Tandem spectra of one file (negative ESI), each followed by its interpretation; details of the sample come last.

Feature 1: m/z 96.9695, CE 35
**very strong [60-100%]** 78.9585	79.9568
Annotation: Composition H2O4P-; not identified further. May be an in-source fragment. The spectrum may be mixed. Eluted at 5.5 min.

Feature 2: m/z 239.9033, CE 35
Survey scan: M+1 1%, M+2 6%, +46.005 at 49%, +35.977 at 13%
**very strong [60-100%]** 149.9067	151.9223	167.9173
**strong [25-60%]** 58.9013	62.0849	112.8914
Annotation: Likely iron adduct ion: FeC3H4O7S-. (p = 0.80). Eluted at 5.5 min.

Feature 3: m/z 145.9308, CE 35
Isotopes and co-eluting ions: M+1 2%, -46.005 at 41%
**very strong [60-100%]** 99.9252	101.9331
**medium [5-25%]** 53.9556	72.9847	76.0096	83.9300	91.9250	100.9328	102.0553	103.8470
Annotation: Reads as inorganic or metal-containing ion. (p = 0.80). Eluted at 5.4 min.

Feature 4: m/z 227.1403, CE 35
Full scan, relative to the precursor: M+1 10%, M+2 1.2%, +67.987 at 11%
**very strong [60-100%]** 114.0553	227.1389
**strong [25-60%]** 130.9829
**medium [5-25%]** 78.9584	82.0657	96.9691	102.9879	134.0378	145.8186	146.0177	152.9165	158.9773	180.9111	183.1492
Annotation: Likely Leucylproline, CC(C)CC(N)C(=O)N1CCCC1C(=O)O or a close isomer (C11H20N2O3, [M-H]-). (p = 0.73). Eluted at 5.5 min.
Fragment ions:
  82.0657 C5H8N-
  114.0553 C5H8NO2-
  183.1492 C10H19N2O- (loss of CO2)
  227.1389 C11H19N2O3- precursor
Possible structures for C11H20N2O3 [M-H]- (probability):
  Leucylproline, CC(C)CC(N)C(=O)N1CCCC1C(=O)O, p=73%
  H-Ile-Pro-OH, CCC(C)C(N)C(=O)N1CCCC1C(=O)O, p=7%
  not listed, p=20%

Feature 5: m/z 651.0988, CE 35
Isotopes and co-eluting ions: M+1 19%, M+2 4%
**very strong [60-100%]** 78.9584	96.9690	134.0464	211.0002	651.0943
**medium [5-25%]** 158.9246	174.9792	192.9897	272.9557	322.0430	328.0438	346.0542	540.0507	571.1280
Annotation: C19H25N8O14P2-; most likely C19H26N8O14P2 as [M-H]-. No structure assigned. (p = 0.99). Eluted at 5.5 min.
Fragment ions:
  78.9584 O3P-
  96.9690 H2O4P-
  134.0464 C5H4N5-
  174.9792 C5H4O5P-
  192.9897 C5H6O6P-
  211.0002 C5H8O7P-
  571.1280 C19H24N8O11P- (loss of HPO3)
  651.0943 C19H25N8O14P2- precursor
Possible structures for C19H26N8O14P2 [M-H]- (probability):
  Nc1ccn(C2OC(COP(=O)(O)OC3C(CO)OC(n4cnc5c(N)ncnc54)C3O)C(OP(=O)(O)O)C2O)c(=O)n1, p=17%
  Nc1ccn(C2OC(COP(=O)(O)OC3C(COP(=O)(O)O)OC(n4cnc5c(N)ncnc54)C3O)C(O)C2O)c(=O)n1, p=6%
  Nc1ccn(C2OC(CO)C(OP(=O)(O)OCC3OC(n4cnc5c(N)ncnc54)C(O)C3OP(=O)(O)O)C2O)c(=O)n1 (in silico), p=5%
  Nc1ccn(C2OC(COP(=O)(O)OC3C(CO)OC(n4cnc5c(N)ncnc54)C3OP(=O)(O)O)C(O)C2O)c(=O)n1, p=4%
  not listed, p=68%

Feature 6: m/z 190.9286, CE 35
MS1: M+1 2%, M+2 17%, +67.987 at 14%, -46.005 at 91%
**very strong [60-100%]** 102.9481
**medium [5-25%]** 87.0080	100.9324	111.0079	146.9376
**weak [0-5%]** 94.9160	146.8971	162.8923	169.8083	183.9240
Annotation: Reads as inorganic or metal-containing ion. (p = 0.80). Eluted at 5.5 min.

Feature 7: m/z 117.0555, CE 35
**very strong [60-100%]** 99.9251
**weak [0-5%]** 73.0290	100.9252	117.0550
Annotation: Composition C5H9O3-; not identified further. A better scan would help confirm this. The spectrum may be mixed. Eluted at 5.5 min.

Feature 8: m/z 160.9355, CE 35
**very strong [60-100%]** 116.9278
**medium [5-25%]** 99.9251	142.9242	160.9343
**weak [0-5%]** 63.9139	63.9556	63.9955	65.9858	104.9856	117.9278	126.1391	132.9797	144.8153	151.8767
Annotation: Reads as inorganic or metal-containing ion. (p = 0.80). Eluted at 5.5 min.

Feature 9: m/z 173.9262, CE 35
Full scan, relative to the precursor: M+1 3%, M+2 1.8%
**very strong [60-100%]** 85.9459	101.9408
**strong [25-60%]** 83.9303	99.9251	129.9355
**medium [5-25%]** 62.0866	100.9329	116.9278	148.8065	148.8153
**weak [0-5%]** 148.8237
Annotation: Reads as inorganic or metal-containing ion. (p = 0.80). Eluted at 5.5 min.

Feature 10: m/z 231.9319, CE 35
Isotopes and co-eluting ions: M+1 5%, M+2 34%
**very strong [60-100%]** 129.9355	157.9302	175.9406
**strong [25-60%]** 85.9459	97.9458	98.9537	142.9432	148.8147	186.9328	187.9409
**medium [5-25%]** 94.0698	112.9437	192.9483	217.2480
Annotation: Reads as inorganic or metal-containing ion. (p = 0.80). Eluted at 5.5 min.

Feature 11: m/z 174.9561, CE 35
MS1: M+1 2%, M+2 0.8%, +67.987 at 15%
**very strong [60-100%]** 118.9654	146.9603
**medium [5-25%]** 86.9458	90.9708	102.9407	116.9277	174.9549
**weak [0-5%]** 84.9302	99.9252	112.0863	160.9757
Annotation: Likely calcium adduct ion: CaC3H3O6-. (p = 0.89). Eluted at 5.5 min.

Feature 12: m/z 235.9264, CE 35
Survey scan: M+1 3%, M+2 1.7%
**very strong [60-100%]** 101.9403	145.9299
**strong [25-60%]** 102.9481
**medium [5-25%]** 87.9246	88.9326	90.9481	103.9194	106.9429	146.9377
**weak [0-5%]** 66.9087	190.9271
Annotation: Reads as inorganic or metal-containing ion. (p = 0.80). Eluted at 5.5 min.

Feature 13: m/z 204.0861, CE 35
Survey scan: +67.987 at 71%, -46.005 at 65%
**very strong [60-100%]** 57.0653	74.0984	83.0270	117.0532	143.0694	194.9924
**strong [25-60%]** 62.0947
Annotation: Best ion formula, uncertain: C11H11N2O2-. The selected precursor is its M+1 isotope peak. Eluted at 5.6 min.

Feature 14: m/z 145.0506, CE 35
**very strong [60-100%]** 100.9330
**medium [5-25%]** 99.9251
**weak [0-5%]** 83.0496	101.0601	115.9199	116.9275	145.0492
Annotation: Composition C6H9O4-; not identified further. Some main peaks are unassigned, so the spectrum may be mixed. The spectrum may be mixed. Eluted at 5.6 min.

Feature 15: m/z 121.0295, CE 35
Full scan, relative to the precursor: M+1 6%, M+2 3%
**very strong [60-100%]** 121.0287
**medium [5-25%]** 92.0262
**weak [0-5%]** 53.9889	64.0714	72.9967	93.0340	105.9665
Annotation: [M-H]- of C7H6O2; best candidate, uncertain: 4-hydroxybenzaldehyde, O=Cc1ccc(O)cc1. (p = 0.56). Eluted at 5.6 min.
Fragment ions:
  92.0262 C6H4O-•
  93.0340 C6H5O- (loss of CO)
  121.0287 C7H5O2- precursor
Possible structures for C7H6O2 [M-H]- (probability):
  4-hydroxybenzaldehyde, O=Cc1ccc(O)cc1, p=56%
  3-Hydroxybenzaldehyde, O=Cc1cccc(O)c1, p=12%
  2-Hydroxybenzaldehyde, O=Cc1ccccc1O, p=8%
  not listed, p=24%

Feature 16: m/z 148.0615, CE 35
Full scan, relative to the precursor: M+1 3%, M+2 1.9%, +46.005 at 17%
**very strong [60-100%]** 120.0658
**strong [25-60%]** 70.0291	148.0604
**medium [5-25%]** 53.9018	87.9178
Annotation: Best ion formula, uncertain: C5H10NO4-. (p = 0.77). Eluted at 5.5 min.
Fragment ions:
  70.0291 C3H4NO- (loss of C2H6O3)
  120.0658 C4H10NO3- (loss of CO)
  148.0604 C5H10NO4- precursor

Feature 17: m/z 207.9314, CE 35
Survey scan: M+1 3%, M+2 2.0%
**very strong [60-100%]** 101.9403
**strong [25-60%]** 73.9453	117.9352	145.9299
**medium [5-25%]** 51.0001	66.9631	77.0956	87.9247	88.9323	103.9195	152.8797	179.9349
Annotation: Reads as inorganic or metal-containing ion. (p = 0.80). Eluted at 5.5 min.

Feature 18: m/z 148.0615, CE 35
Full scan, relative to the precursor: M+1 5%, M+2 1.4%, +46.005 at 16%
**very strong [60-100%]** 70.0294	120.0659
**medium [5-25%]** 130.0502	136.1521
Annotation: Best ion formula, uncertain: C5H10NO4-. (p = 0.78). Eluted at 5.5 min.
Fragment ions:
  70.0294 C3H4NO- (loss of C2H6O3)
  120.0659 C4H10NO3- (loss of CO)
  130.0502 C5H8NO3- (loss of H2O)
Possible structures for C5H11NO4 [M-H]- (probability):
  N-[1,3-dihydroxy-2-(hydroxymethyl)propan-2-yl]formamide, O=CNC(CO)(CO)CO, p=36%
  N-(2,3,4-trihydroxybutyl)formamide, O=CNCC(O)C(O)CO, p=10%
  N-(1,3,4-trihydroxybutan-2-yl)formamide, O=CNC(CO)C(O)CO, p=4%
  not listed, p=50%

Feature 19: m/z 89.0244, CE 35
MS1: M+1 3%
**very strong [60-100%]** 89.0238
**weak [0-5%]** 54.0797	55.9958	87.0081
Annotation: Best ion formula, uncertain: C3H5O3-. Eluted at 5.5 min.

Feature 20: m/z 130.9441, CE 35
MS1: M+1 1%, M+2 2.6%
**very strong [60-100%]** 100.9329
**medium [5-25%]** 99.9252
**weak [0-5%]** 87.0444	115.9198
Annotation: Reads as inorganic or metal-containing ion. (p = 0.80). Eluted at 5.4 min.

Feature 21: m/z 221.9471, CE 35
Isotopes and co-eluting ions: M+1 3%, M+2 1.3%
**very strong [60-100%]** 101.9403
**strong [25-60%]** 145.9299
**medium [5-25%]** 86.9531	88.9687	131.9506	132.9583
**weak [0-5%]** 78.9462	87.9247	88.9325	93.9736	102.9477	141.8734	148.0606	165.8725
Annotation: Reads as inorganic or metal-containing ion. (p = 0.80). Eluted at 5.5 min.

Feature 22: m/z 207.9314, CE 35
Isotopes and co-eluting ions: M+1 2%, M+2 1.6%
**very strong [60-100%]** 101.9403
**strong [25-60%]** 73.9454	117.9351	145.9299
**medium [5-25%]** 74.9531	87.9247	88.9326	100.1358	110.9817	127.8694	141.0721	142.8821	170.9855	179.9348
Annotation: Reads as inorganic or metal-containing ion. (p = 0.80). Eluted at 5.6 min.

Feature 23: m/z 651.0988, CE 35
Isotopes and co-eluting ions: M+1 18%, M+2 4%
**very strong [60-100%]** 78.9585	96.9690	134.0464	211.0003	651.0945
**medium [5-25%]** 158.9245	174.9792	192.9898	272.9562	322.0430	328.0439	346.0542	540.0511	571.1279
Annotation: C19H25N8O14P2-; most likely C19H26N8O14P2 as [M-H]-. No structure assigned. (p = 0.99). Eluted at 5.6 min.
Fragment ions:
  78.9585 O3P-
  96.9690 H2O4P-
  134.0464 C5H4N5-
  174.9792 C5H4O5P-
  192.9898 C5H6O6P-
  211.0003 C5H8O7P-
  571.1279 C19H24N8O11P- (loss of HPO3)
  651.0945 C19H25N8O14P2- precursor
Possible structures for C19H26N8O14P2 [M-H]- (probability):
  Nc1ccn(C2OC(COP(=O)(O)OC3C(CO)OC(n4cnc5c(N)ncnc54)C3O)C(OP(=O)(O)O)C2O)c(=O)n1, p=17%
  Nc1ccn(C2OC(COP(=O)(O)OC3C(COP(=O)(O)O)OC(n4cnc5c(N)ncnc54)C3O)C(O)C2O)c(=O)n1, p=6%
  Nc1ccn(C2OC(CO)C(OP(=O)(O)OCC3OC(n4cnc5c(N)ncnc54)C(O)C3OP(=O)(O)O)C2O)c(=O)n1 (in silico), p=5%
  Nc1ccn(C2OC(COP(=O)(O)OC3C(CO)OC(n4cnc5c(N)ncnc54)C3OP(=O)(O)O)C(O)C2O)c(=O)n1, p=4%
  not listed, p=68%

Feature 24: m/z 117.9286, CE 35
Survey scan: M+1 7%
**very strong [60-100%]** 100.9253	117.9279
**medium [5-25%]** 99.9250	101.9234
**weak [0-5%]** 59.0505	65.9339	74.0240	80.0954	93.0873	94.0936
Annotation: Reads as inorganic or metal-containing ion. A better scan would help confirm this. (p = 0.78). Eluted at 5.5 min.

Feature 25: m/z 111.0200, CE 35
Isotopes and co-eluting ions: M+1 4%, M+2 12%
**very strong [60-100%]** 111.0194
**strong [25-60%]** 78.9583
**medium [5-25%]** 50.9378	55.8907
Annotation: Best ion formula, uncertain: C4H3N2O2-. Eluted at 5.6 min.

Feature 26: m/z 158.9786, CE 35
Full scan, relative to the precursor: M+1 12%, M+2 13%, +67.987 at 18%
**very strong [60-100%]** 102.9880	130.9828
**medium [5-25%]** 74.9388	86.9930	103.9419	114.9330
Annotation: Likely magnesium adduct ion: MgC3H3O6-. (p = 0.86). Eluted at 5.4 min.

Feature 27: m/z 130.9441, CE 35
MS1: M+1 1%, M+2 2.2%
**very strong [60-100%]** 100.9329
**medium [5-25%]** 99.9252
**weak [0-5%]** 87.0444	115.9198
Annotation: Reads as inorganic or metal-containing ion. (p = 0.80). Eluted at 5.5 min.

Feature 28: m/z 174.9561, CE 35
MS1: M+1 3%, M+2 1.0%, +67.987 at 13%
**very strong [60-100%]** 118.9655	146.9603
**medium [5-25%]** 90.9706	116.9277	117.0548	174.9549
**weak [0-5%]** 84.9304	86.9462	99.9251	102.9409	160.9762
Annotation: Likely calcium adduct ion: CaC3H3O6-. (p = 0.89). Eluted at 5.4 min.

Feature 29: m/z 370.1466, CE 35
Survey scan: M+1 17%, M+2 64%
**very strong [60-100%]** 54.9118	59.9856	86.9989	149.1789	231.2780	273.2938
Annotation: Best ion formula, uncertain: C18H26Cl2N3O-. This ion alone may not settle the call. Some main peaks are unassigned, so the spectrum may be mixed. Eluted at 5.5 min.

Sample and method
Sample origin: Homo sapiens
Instrument: Thermo Fusion Tribrid Orbitrap
Study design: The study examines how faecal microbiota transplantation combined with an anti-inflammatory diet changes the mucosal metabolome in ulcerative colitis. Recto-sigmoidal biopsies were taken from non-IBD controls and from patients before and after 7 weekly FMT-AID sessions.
This injection: clinical group: ulcerative colitis; treatment: before FMT-AID; material: colon biopsy; factor: Pre-FMT; chromatography: Reversed phase; ACQUITY UPLC CSH C18 (100 x 1 mm, 1.7 um)
Title: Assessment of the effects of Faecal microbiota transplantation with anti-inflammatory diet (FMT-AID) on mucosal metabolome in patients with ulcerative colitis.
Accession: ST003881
